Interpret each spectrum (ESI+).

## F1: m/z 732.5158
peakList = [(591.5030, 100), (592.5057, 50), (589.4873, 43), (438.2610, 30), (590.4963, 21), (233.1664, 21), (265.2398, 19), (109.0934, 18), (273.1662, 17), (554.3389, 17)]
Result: Ion formula probably C39H75NO9P+. Elutes at 9.8 min.

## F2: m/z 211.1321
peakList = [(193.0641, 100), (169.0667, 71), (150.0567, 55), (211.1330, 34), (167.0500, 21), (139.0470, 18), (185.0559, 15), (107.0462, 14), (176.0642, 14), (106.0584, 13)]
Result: No formula scored well. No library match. Elutes at 9.7 min.

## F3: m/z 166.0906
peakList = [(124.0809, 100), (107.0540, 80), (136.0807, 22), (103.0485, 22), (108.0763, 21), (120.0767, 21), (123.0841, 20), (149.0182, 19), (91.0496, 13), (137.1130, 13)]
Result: Losses from the precursor: CH2O to 136.0807, C2H2O to 124.0809, HNCO to 123.0841. No formula scored well. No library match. Elutes at 14.0 min.

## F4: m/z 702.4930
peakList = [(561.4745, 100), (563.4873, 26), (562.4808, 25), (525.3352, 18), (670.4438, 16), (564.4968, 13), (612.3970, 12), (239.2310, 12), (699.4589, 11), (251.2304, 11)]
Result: Losses from the precursor: C2H8NO4P to 561.4745. No formula scored well. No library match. Elutes at 10.2 min.

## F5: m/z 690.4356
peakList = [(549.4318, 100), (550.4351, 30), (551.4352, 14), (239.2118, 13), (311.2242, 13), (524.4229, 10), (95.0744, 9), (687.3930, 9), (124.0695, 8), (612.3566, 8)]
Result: No formula scored well. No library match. Elutes at 10.5 min.

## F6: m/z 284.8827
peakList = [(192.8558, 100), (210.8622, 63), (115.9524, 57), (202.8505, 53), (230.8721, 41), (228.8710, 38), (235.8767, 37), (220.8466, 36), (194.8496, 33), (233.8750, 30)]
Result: Likely inorganic or metal-containing ion. Elutes at 13.3 min.

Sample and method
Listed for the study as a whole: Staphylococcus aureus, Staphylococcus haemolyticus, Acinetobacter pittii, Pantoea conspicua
Instrument: maXis
Study design: Bacterial isolates from the International Space Station were extracted with 50% methanol and profiled by C18 LC-MS/MS in positive mode. The study pairs metabolomic data with metagenomes of each isolate. Runs include isolate samples, solvent and resuspension buffer blanks.
This injection: extract: 50% methanol; method: C18 reversed phase, positive mode, maXis Impact; material: bacterial isolate extract
Title: Metabolome vs Metagenome Project
